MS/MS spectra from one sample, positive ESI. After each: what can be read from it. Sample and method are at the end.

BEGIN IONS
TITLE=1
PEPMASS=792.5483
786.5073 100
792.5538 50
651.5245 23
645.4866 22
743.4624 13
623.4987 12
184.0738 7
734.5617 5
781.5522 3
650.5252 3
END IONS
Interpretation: Best ion formula, uncertain: C45H79NO8P+. This scan alone may not settle the call. Much of the strong signal is not assigned to this ion. RT 372 s.

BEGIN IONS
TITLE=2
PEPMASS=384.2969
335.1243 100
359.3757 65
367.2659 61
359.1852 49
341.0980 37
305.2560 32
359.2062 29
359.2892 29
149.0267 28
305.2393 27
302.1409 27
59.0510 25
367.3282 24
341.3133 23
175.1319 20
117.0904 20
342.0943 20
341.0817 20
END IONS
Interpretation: No confident match or formula. RT 183 s.

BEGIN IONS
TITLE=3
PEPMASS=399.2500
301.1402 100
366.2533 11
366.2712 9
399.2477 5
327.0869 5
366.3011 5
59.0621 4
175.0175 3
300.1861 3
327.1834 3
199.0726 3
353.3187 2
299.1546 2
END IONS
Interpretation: Tentative formulas, best first: C18H40O7P+ 0.39. RT 208 s.

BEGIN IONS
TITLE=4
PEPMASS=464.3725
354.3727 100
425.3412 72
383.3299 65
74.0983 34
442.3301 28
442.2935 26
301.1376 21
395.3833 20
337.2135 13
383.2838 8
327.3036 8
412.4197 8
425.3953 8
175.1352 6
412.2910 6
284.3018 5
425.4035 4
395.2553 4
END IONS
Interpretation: Best ion formula, uncertain: C28H50NO4+. Much of the strong signal is not assigned to this ion. RT 301 s.

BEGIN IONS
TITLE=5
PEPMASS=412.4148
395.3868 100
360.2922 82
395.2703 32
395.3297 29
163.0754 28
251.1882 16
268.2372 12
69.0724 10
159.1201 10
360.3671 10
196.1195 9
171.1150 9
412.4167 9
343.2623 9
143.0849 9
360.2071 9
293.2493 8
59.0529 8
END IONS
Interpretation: Ion formula C26H54NO2+; adduct and structure open. Much of the strong signal is not assigned to this ion. RT 224 s.

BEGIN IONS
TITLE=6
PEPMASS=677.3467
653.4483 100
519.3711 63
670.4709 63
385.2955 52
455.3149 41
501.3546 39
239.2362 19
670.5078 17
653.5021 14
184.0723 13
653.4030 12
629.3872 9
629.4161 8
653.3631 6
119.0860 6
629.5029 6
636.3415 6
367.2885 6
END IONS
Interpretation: Low-mass fragments fit 119.0860 C9H11+. RT 305 s.

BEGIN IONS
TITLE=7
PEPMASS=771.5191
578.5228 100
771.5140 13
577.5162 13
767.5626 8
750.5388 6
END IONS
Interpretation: Best ion formula, uncertain: C40H77NaO10P+. RT 352 s.

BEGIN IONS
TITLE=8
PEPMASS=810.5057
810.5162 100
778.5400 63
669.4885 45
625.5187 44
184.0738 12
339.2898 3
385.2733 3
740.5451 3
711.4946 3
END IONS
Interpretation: Best ion formula, uncertain: C47H73NO8P+. Estimated probability 0.84. RT 322 s.
Annotated peaks: 184.0738 C5H15NO4P+ | 339.2898 C21H39O3+ | 625.5187 C41H69O4+ | 669.4885 C45H65O4+ | 810.5162 precursor

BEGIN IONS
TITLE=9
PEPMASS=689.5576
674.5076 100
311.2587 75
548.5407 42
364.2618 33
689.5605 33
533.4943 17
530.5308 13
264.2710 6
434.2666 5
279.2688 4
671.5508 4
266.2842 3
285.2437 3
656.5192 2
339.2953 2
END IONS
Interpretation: Best ion formula, uncertain: C38H78N2O6P+. Estimated probability 0.75. RT 391 s.
Annotated peaks: 279.2688 C19H35O+ | 311.2587 C19H35O3+ | 434.2666 C21H41NO6P+ | 530.5308 C36H68NO+ | 533.4943 C35H65O3+ | 548.5407 C36H70NO2+ | 671.5508 C38H76N2O5P+ (H2O lost) | 689.5605 precursor

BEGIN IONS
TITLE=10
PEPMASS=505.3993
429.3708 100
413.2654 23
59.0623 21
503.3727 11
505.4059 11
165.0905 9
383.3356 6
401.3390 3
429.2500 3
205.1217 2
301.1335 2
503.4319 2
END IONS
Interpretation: Tentative formulas, best first: C30H53N2O4+ 0.22. RT 325 s.

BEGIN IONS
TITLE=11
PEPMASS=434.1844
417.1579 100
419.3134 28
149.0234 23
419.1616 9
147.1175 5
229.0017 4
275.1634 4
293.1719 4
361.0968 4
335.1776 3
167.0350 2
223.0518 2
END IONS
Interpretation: Tentative formulas, best first: C21H29N3O5P+ 0.66; C22H29ClN3O4+ 0.18. Under C21H29N3O5P+: fragment formulas: 417.1579 C21H26N2O5P+, 229.0017 C7H6N2O5P+, 147.1175 C11H15+. Losses from the precursor: NH3 to 417.1579. RT 277 s.

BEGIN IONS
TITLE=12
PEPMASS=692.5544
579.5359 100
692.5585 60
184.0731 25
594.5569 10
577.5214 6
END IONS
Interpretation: Reads as inorganic or metal-containing ion. Estimated probability 0.80. RT 379 s.

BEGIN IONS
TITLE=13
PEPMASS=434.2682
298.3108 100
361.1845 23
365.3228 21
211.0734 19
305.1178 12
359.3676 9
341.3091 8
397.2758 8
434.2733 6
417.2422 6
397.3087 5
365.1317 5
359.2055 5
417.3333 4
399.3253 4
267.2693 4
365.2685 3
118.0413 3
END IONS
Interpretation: Tentative formulas, best first: C20H40N3O5S+ 0.27. RT 219 s.

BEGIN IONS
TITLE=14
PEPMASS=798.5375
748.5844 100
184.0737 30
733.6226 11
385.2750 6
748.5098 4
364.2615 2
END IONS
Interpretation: Ion formula C45H78NNaO7P+; adduct and structure open. This ion alone may not settle the call. Much of the strong signal is not assigned to this ion. RT 402 s.

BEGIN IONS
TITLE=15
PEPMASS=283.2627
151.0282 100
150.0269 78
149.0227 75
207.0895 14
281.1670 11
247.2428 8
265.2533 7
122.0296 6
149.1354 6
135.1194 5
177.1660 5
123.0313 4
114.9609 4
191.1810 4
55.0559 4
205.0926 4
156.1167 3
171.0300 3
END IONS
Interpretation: Ion formula C18H35O2+; adduct and structure open. This scan alone may not settle the call. Much of the strong signal is not assigned to this ion. RT 180 s.

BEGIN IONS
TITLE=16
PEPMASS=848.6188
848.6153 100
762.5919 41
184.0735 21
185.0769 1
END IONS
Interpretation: Best ion formula, uncertain: C49H87NO8P+. Estimated probability 0.83. RT 413 s.
Annotated peaks: 184.0735 C5H15NO4P+ | 848.6153 precursor

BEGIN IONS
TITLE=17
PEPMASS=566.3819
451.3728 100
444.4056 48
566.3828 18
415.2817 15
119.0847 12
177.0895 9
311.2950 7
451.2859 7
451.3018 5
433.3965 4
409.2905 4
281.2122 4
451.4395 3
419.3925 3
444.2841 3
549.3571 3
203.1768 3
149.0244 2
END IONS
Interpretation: Best ion formula, uncertain: C28H57NO8P+. RT 267 s.

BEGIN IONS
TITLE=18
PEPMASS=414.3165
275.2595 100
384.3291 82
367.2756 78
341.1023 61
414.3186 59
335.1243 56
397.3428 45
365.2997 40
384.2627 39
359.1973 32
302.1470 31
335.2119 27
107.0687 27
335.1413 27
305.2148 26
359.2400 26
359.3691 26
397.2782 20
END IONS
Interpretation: Not annotated. RT 183 s.

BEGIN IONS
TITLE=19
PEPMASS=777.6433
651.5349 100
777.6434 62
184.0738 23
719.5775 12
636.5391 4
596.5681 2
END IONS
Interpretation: A weak lead: PC O-35:1, C43H86NO7P, [M+NH4]+. This scan alone may not settle the call. Estimated probability 0.69. RT 409 s.
Annotated peaks: 184.0738 C5H15NO4P+ | 651.5349 C36H76O7P+ | 777.6434 precursor

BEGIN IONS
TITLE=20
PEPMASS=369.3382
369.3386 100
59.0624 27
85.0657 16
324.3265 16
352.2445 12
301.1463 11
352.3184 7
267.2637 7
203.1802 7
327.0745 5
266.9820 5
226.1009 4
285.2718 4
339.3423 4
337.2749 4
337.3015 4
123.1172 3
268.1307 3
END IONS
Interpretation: Low-mass fragments fit 123.1172 C9H15+, 85.0657 C5H9O+. RT 239 s.

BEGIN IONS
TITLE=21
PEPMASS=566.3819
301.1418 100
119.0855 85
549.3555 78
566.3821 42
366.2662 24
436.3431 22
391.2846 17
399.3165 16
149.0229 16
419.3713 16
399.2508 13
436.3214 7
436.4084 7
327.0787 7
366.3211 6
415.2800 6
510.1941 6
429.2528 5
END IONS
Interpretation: Losses from the precursor: NH3 to 549.3555. Low-mass fragments fit 119.0855 C9H11+. RT 209 s.

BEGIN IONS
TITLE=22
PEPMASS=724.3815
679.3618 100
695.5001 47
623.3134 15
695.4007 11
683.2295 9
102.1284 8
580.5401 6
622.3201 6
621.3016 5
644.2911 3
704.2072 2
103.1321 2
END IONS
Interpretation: Losses from the precursor: CH3NO to 679.3618. Low-mass fragments fit 102.1284 C6H16N+. RT 283 s.

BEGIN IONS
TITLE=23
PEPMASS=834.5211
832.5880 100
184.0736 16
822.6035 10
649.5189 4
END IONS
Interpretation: Best ion formula, uncertain: C44H78NNaO10P+. This scan alone may not settle the call. Much of the strong signal is not assigned to this ion. RT 360 s.

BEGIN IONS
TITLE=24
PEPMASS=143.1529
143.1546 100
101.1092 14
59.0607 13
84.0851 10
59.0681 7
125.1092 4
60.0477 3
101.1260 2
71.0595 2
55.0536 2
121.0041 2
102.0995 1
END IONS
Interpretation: Low-mass fragments fit 59.0607 C2H7N2+, 55.0536 C4H7+. RT 241 s.

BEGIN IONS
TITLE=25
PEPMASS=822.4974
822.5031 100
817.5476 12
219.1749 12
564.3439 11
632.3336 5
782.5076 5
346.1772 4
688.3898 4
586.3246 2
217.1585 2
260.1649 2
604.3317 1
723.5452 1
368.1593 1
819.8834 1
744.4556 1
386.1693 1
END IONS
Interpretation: Best ion formula, uncertain: C48H69N3NaO7+. Estimated probability 0.61. RT 316 s.
Annotated peaks: 217.1585 C15H21O+ | 219.1749 C15H23O+ | 260.1649 C16H22NO2+ | 744.4556 C42H63N3NaO7+ (C6H6 lost) | 822.5031 precursor
Ranked candidates for C48H69N3O7 [M+Na]+: CC(C)(C)c1cc(Cn2c(=O)n(Cc3cc(C(C)(C)C)c(O)c(C(C)(C)C)c3)c(=O)n(C(O)c3cc(C(C)(C)C)c(O)c(C(C)(C)C)c3)c2=O)cc(C(C)(C)C)c1O (in silico) 0.05 | CC(C)(C)c1cc(Cn2c(=O)n(Cc3cc(C(C)(C)C)c(O)c(C(C)(C)C)c3)c(=O)n(Cc3cc(C(C)(C)C)c(O)c(C(C)(C)CO)c3)c2=O)cc(C(C)(C)C)c1O (in silico) 0.05 | CC(C)(C)c1cc(Cn2c(=O)n(Cc3cc(C(C)(C)C)c(O)c(C(C)(C)C)c3)c(=O)n(Cc3cc(C(C)(C)C)c(O)c(C(C)(C)C)c3O)c2=O)cc(C(C)(C)C)c1O (in silico) 0.03 | not listed 0.87

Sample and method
Species: Mus musculus
Genotype: Abca1/Abcg1 double knockout, cone specific
Time: 1 year old
Material: retinal tissue
Data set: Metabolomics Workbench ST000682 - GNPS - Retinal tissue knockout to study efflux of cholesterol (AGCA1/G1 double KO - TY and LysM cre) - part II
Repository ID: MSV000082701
